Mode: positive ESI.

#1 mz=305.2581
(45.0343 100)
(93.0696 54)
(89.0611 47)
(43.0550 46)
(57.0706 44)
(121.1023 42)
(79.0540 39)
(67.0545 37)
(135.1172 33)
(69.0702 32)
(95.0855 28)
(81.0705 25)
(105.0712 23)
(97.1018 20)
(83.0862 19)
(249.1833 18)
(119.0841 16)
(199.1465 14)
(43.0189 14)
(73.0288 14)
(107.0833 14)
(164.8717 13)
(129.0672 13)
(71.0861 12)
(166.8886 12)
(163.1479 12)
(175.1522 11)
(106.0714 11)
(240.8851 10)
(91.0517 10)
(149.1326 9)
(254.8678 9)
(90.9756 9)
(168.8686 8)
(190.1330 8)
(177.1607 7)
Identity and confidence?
By mass alone: 93.0696 C7H9+, 45.0343 C2H5O+, 43.0550 C3H7+. Eluted at 38.2 min.

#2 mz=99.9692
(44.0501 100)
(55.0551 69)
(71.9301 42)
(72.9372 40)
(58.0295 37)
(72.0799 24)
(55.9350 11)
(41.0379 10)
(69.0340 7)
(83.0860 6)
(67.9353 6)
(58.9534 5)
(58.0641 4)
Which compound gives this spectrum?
No confident match or formula. Eluted at 38.3 min.

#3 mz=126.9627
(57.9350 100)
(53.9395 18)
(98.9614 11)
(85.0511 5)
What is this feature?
Likely inorganic or metal-containing ion. Confidence 0.80. Eluted at 38.3 min.

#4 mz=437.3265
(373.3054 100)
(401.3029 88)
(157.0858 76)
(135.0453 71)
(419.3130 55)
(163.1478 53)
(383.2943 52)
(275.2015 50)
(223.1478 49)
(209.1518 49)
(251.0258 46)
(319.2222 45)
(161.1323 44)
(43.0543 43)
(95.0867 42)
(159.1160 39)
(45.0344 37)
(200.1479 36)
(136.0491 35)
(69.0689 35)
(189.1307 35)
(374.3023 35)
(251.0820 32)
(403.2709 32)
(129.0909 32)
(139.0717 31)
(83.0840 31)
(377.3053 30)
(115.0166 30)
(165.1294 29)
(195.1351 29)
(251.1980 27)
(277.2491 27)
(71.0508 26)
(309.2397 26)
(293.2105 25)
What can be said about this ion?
Ion formula probably C26H45O5+. Confidence 0.76. Eluted at 38.4 min.

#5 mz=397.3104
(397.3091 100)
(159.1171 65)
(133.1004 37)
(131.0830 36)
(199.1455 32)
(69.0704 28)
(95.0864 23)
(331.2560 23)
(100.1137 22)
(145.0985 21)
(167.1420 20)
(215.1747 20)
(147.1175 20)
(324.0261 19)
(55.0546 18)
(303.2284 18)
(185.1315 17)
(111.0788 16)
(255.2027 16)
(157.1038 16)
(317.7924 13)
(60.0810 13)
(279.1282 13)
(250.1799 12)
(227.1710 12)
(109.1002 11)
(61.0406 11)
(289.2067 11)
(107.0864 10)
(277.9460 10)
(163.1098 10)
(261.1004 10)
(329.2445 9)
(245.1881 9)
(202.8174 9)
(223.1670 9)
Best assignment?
Assigned ions: 159.1171 C12H15+, 133.1004 C10H13+, 95.0864 C7H11+, 69.0704 C5H9+. The ion is C27H41O2+. Eluted at 38.4 min.

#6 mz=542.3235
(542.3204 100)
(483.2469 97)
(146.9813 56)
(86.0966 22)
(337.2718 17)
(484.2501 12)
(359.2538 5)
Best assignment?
Main product ions: 483.2469 C23H41NaO7P+, 146.9813 C2H5NaO4P+, 86.0966 C5H12N+. Likely formula C26H50NO7P ([M+Na]+, ion C26H50NNaO7P+). Class: Glycerophospholipids. Confidence 0.97. Eluted at 38.4 min.

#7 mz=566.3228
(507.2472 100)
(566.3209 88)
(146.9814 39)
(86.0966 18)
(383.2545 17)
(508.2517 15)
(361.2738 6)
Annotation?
Fragment formulas: 507.2472 C25H41NaO7P+, 146.9814 C2H5NaO4P+, 86.0966 C5H12N+. Likely the lipid LPC 20:4 (C28H50NO7P, [M+Na]+). Confidence 0.86. Eluted at 38.6 min.

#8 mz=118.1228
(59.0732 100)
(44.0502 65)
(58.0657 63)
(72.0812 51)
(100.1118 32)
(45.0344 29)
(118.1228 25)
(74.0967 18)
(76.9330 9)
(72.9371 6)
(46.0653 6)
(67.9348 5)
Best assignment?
Assigned ions: 72.0812 C4H10N+, 58.0657 C3H8N+, 44.0502 C2H6N+. Likely N,N-Diethylethanolamine, CCN(CC)CCO (C6H15NO, [M+H]+). Class: Organonitrogen compounds. Confidence 0.80. Eluted at 38.6 min.
Chance of each structure for C6H15NO [M+H]+: N,N-Diethylethanolamine, CCN(CC)CCO, p=0.80; something else, p=0.20

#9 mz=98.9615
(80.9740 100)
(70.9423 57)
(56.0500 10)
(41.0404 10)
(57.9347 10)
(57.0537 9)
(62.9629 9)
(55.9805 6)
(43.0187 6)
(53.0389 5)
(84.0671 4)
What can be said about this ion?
Likely inorganic or metal-containing ion. Confidence 0.80. Eluted at 38.7 min.

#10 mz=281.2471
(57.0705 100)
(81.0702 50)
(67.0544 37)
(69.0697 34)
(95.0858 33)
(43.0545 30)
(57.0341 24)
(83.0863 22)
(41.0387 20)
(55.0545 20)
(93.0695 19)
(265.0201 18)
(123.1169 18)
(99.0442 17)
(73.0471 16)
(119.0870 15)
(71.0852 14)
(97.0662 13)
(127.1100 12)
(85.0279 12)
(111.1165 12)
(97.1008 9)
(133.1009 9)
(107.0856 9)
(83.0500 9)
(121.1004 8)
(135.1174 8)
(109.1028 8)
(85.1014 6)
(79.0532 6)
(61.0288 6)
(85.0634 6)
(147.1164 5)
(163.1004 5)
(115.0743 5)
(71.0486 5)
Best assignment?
The ion is C18H33O2+. A better scan would help confirm this. Confidence 0.94. Eluted at 38.7 min.
Chance of each structure for C18H34O3 [M+H-H2O]+: 10-Oxooctadecanoic acid, CCCCCCCCC(=O)CCCCCCCCC(=O)O, p=0.30; something else, p=0.70

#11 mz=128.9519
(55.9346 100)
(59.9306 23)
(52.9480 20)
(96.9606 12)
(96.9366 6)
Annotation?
Likely inorganic or metal-containing ion. Confidence 0.80. Eluted at 38.8 min.

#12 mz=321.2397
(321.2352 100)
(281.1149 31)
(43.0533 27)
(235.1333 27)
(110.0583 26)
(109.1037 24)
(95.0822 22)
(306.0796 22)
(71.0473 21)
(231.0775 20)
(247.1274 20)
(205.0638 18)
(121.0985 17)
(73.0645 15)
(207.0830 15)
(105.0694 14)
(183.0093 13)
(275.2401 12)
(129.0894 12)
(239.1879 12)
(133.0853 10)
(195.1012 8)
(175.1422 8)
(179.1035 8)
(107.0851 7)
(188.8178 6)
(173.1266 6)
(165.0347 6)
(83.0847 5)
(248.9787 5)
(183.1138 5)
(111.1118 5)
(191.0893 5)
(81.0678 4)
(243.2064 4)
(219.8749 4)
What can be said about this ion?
By mass alone: 107.0851 C8H11+, 105.0694 C8H9+, 43.0533 C3H7+. Eluted at 38.8 min.

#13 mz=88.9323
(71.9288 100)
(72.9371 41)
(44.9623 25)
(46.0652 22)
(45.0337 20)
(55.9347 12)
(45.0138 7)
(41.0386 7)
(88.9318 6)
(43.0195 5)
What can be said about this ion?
Likely inorganic or metal-containing ion. Confidence 0.80. Eluted at 38.9 min.

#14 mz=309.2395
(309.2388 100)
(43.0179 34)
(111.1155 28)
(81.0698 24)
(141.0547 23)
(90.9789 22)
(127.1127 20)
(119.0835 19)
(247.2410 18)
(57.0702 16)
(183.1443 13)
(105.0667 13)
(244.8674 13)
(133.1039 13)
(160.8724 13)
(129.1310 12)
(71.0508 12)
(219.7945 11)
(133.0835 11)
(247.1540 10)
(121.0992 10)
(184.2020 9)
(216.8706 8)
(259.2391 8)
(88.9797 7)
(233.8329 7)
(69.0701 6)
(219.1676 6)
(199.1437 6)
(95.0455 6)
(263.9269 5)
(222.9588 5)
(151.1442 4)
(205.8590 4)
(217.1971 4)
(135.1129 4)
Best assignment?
By mass alone: 111.1155 C8H15+, 81.0698 C6H9+, 43.0179 C2H3O+. Eluted at 38.9 min.

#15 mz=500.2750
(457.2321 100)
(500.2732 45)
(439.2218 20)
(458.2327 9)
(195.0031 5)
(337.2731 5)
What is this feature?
Tentatively the lipid LPE 18:2 (C23H44NO7P, [M+Na]+). Confidence 0.52. Eluted at 39.0 min.

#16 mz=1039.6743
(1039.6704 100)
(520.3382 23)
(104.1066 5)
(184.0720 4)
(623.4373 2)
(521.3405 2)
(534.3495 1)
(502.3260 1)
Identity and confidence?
Fragment formulas: 184.0720 C5H15NO4P+, 104.1066 C5H14NO+. Ion formula probably C52H101N2O14P2+. Eluted at 39.0 min.

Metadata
Sample origin: Homo sapiens
MS platform: 6545 Q-TOF LC/MS
Project: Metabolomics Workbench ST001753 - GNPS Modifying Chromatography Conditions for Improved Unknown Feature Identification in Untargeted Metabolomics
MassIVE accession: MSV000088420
